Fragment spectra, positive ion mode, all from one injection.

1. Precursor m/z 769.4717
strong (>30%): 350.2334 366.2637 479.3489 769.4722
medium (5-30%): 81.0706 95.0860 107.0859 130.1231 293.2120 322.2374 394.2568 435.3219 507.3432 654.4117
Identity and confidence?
Small ions: 130.1231 C7H16NO+, 107.0859 C8H11+, 95.0860 C7H11+, 81.0706 C6H9+. Formula: undetermined. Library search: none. Elutes at 9.6 min.

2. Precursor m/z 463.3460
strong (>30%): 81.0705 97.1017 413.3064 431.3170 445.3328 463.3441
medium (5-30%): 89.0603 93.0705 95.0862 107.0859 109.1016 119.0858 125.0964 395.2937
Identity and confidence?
Small ions: 125.0964 C8H13O+, 119.0858 C9H11+, 109.1016 C8H13+, 107.0859 C8H11+, 97.1017 C7H13+, 95.0862 C7H11+, 93.0705 C7H9+, 89.0603 C4H9O2+, 81.0705 C6H9+. Commonly read as 89.0603 (polyethylene glycol unit), though other structures fit. Formula: undetermined. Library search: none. Elutes at 9.7 min.

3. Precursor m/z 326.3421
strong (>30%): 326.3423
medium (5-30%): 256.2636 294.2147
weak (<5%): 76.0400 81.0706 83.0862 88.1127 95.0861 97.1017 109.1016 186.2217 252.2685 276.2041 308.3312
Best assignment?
Likely formula C21H43NO ([M+H]+, ion C21H44NO+). Elutes at 9.7 min.
Peak formulas, by exact mass: 81.0706 C6H9+; 83.0862 C6H11+; 88.1127 C5H14N+; 95.0861 C7H11+; 97.1017 C7H13+; 109.1016 C8H13+; 186.2217 C12H28N+; 252.2685 C17H34N+ (loss of C4H10O); 256.2636 C16H34NO+ (loss of C5H10); 308.3312 C21H42N+ (loss of H2O); 326.3423 C21H44NO+ (precursor)

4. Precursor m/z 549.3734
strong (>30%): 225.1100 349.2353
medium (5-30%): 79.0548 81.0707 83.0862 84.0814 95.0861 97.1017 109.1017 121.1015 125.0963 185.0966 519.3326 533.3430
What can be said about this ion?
Small ions: 125.0963 C8H13O+, 121.1015 C9H13+, 109.1017 C8H13+, 97.1017 C7H13+, 95.0861 C7H11+, 84.0814 C5H10N+, 83.0862 C6H11+, 81.0707 C6H9+, 79.0548 C6H7+. Formula: undetermined. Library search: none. Elutes at 9.7 min.

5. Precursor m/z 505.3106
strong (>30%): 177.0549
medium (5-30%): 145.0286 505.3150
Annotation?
A weak lead: LPE 18:0, C23H48NO7P, [M+Na]+. The selected precursor is its M+1 isotope peak. Elutes at 9.7 min.

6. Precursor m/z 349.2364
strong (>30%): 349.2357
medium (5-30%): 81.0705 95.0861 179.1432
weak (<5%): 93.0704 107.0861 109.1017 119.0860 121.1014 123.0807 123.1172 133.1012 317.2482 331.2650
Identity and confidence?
Tentative composition C19H34NaO4+. Elutes at 9.8 min.
Peak formulas, by exact mass: 81.0705 C6H9+; 93.0704 C7H9+; 95.0861 C7H11+; 107.0861 C8H11+; 109.1017 C8H13+; 119.0860 C9H11+; 121.1014 C9H13+; 123.0807 C8H11O+; 123.1172 C9H15+; 133.1012 C10H13+; 179.1432 C12H19O+; 349.2357 C19H34NaO4+ (precursor)

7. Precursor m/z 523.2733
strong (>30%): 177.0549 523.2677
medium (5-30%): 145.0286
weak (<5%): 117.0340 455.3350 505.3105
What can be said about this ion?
Tentative formulas, best first: C28H43O7S+ (86% of fragment height). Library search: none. Elutes at 9.8 min.

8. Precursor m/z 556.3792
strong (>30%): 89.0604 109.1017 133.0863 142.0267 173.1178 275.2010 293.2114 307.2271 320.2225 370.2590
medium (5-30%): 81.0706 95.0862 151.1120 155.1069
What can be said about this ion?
Small ions: 173.1178 C9H17O3+, 155.1069 C9H15O2+, 151.1120 C10H15O+, 133.0863 C6H13O3+, 109.1017 C8H13+, 95.0862 C7H11+, 89.0604 C4H9O2+, 81.0706 C6H9+. Commonly read as 133.0863 (polyethylene glycol unit), 89.0604 (polyethylene glycol unit), though other structures fit. Formula: undetermined. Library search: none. Elutes at 9.8 min.

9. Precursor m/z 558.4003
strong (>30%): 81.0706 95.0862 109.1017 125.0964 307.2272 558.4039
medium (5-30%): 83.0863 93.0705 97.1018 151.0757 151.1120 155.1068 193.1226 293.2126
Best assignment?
Tentative composition C30H56NO8+. Elutes at 9.8 min.
Peak formulas, by exact mass: 81.0706 C6H9+; 83.0863 C6H11+; 93.0705 C7H9+; 95.0862 C7H11+; 97.1018 C7H13+; 109.1017 C8H13+; 125.0964 C8H13O+; 151.0757 C9H11O2+; 151.1120 C10H15O+; 155.1068 C9H15O2+; 193.1226 C12H17O2+; 293.2126 C18H29O3+; 307.2272 C19H31O3+; 558.4039 C30H56NO8+ (precursor)

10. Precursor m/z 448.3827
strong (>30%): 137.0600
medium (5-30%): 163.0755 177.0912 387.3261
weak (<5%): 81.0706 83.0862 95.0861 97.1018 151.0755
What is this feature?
Tentative formulas, best first: C25H54NO3S+ (83% of fragment height). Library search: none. Elutes at 9.8 min.

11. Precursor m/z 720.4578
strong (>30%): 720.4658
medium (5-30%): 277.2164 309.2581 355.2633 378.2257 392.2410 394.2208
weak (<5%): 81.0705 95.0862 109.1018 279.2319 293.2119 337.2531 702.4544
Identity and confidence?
Small ions: 109.1018 C8H13+, 95.0862 C7H11+, 81.0705 C6H9+. Tentative formulas, best first: C38H68NNaO8P+ (96% of fragment height). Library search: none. Elutes at 9.9 min.

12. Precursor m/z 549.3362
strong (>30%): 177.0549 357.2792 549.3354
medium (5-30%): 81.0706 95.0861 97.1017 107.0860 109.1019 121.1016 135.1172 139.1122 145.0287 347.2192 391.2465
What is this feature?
Small ions: 139.1122 C9H15O+, 135.1172 C10H15+, 121.1016 C9H13+, 109.1019 C8H13+, 107.0860 C8H11+, 97.1017 C7H13+, 95.0861 C7H11+, 81.0706 C6H9+. Tentative formulas, best first: C30H49N2O5S+ (96% of fragment height). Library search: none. Elutes at 9.9 min.

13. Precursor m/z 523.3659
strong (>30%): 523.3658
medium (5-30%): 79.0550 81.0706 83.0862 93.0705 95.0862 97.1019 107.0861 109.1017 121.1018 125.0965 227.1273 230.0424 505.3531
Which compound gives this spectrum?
Small ions: 125.0965 C8H13O+, 121.1018 C9H13+, 109.1017 C8H13+, 107.0861 C8H11+, 97.1019 C7H13+, 95.0862 C7H11+, 93.0705 C7H9+, 83.0862 C6H11+, 81.0706 C6H9+, 79.0550 C6H7+. Formula: undetermined. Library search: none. Elutes at 9.9 min.

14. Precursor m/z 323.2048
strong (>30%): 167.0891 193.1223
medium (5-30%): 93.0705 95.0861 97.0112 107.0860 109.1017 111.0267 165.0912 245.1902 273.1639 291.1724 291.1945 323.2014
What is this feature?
Small ions: 109.1017 C8H13+, 107.0860 C8H11+, 95.0861 C7H11+, 93.0705 C7H9+. Tentative formulas, best first: C19H31O2S+ (76% of fragment height). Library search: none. Elutes at 10.0 min.

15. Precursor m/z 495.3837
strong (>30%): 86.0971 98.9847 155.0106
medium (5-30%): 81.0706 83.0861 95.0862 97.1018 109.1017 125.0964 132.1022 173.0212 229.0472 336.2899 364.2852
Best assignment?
Small ions: 132.1022 C6H14NO2+, 125.0964 C8H13O+, 109.1017 C8H13+, 97.1018 C7H13+, 95.0862 C7H11+, 86.0971 C5H12N+, 83.0861 C6H11+, 81.0706 C6H9+. Commonly read as 86.0971 (leucine or isoleucine immonium), though other structures fit. Formula: undetermined. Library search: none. Elutes at 10.0 min.

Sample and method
Sample origin: Mus musculus
Mass spectrometer: Q Exactive
Preparation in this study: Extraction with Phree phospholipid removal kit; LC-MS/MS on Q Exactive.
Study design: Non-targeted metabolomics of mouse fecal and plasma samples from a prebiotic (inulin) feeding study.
Run details: extract: Phree phospholipid removal kit; material: feces; treatment: inulin prebiotic
Title: Plasma and Fecal Samples
MassIVE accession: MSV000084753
